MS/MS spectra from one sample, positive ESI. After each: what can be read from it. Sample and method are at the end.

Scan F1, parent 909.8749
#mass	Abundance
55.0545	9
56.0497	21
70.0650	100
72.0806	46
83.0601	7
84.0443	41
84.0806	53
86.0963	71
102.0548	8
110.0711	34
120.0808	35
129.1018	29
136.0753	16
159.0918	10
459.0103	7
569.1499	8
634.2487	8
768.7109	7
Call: By mass alone: 159.0918 C10H11N2+, 136.0753 C8H10NO+, 129.1018 C6H13N2O+, 120.0808 C8H10N+, 110.0711 C5H8N3+, 102.0548 C4H8NO2+, 86.0963 C5H12N+, 84.0806 C5H10N+, 84.0443 C4H6NO+, 83.0601 C4H7N2+, 72.0806 C4H10N+, 70.0650 C4H8N+, 56.0497 C3H6N+, 55.0545 C4H7+. It comes off at 306 s.

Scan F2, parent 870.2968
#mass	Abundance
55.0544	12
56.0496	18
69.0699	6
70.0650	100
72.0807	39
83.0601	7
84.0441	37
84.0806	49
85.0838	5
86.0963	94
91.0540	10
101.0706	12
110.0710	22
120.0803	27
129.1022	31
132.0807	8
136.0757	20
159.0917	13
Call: Ion formula probably C47H49KN3O11+. Another ion of the same compound would help confirm this. It comes off at 307 s.
Peak formulas, by exact mass: 159.0917 = C10H11N2+; 136.0757 = C8H10NO+; 132.0807 = C9H10N+; 129.1022 = C6H13N2O+; 120.0803 = C8H10N+; 110.0710 = C5H8N3+; 101.0706 = C4H9N2O+; 91.0540 = C7H7+; 86.0963 = C5H12N+; 84.0806 = C5H10N+; 84.0441 = C4H6NO+; 83.0601 = C4H7N2+; 72.0807 = C4H10N+; 70.0650 = C4H8N+; 69.0699 = C5H9+; 56.0496 = C3H6N+; 55.0544 = C4H7+

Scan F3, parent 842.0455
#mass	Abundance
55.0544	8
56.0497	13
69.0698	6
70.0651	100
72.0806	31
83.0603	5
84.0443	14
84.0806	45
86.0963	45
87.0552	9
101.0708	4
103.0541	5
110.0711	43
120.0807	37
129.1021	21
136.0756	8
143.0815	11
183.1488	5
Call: By mass alone: 143.0815 C6H11N2O2+, 136.0756 C8H10NO+, 129.1021 C6H13N2O+, 120.0807 C8H10N+, 110.0711 C5H8N3+, 103.0541 C8H7+, 87.0552 C3H7N2O+, 86.0963 C5H12N+, 84.0806 C5H10N+, 84.0443 C4H6NO+, 72.0806 C4H10N+, 70.0651 C4H8N+, 69.0698 C5H9+, 56.0497 C3H6N+, 55.0544 C4H7+. It comes off at 300 s.

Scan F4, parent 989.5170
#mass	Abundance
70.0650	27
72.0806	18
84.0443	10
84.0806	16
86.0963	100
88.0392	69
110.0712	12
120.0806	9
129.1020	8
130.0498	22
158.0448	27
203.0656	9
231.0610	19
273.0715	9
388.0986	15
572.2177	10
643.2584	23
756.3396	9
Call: Ion formula probably C47H73N8O15+. Another ion of the same compound would help confirm this. It comes off at 303 s.
Peak formulas, by exact mass: 756.3396 = C32H50N7O14+; 273.0715 = C10H13N2O7+; 231.0610 = C8H11N2O6+; 203.0656 = C7H11N2O5+; 158.0448 = C6H8NO4+; 130.0498 = C5H8NO3+; 129.1020 = C6H13N2O+; 120.0806 = C8H10N+; 110.0712 = C5H8N3+; 88.0392 = C3H6NO2+; 86.0963 = C5H12N+; 84.0806 = C5H10N+; 84.0443 = C4H6NO+; 72.0806 = C4H10N+; 70.0650 = C4H8N+

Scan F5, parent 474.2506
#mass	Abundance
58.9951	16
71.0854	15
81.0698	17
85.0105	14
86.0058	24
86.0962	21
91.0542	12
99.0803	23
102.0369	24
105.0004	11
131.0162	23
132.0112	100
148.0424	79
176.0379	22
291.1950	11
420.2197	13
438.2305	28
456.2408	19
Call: C23H40NO7S+; most likely C23H39NO7S as [M+H]+. No structure assigned. It comes off at 301 s.
Peak formulas, by exact mass: 456.2408 = C23H38NO6S+ (H2O lost); 438.2305 = C23H36NO5S+ (2 H2O lost); 420.2197 = C23H34NO4S+ (3 H2O lost); 291.1950 = C18H27O3+; 176.0379 = C6H10NO3S+; 148.0424 = C5H10NO2S+; 132.0112 = C4H6NO2S+; 131.0162 = C5H7O2S+; 105.0004 = C3H5O2S+; 102.0369 = C4H8NS+; 99.0803 = C6H11O+; 91.0542 = C7H7+; 86.0962 = C5H12N+; 86.0058 = C3H4NS+; 85.0105 = C4H5S+; 81.0698 = C6H9+; 71.0854 = C5H11+; 58.9951 = C2H3S+

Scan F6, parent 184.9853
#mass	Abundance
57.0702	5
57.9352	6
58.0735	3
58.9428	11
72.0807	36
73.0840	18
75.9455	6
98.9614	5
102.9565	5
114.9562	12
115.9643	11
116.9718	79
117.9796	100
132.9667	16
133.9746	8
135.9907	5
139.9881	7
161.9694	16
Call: Reads as inorganic or metal-containing ion. It comes off at 302 s.

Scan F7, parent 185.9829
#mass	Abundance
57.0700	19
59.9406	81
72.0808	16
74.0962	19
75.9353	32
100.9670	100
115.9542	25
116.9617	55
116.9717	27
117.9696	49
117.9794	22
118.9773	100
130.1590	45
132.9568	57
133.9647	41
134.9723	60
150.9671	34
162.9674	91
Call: Reads as inorganic or metal-containing ion. It comes off at 302 s.

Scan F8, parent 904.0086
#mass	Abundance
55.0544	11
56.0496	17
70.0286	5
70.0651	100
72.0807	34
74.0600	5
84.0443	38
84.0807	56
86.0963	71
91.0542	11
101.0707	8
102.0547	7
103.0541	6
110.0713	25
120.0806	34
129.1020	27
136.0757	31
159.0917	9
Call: By mass alone: 159.0917 C10H11N2+, 136.0757 C8H10NO+, 129.1020 C6H13N2O+, 120.0806 C8H10N+, 110.0713 C5H8N3+, 103.0541 C8H7+, 102.0547 C4H8NO2+, 101.0707 C4H9N2O+, 91.0542 C7H7+, 86.0963 C5H12N+, 84.0807 C5H10N+, 84.0443 C4H6NO+, 72.0807 C4H10N+, 70.0651 C4H8N+, 56.0496 C3H6N+, 55.0544 C4H7+. It comes off at 303 s.

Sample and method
Organism or sample type: Mus musculus
MS platform: Q Exactive
Preparation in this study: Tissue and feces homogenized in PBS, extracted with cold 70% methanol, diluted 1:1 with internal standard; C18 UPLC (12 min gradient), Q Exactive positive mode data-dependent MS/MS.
This injection: extract: 70% methanol; genotype: wild type; material: feces
Data set: BAAT knockout mouse metabolome
Accession: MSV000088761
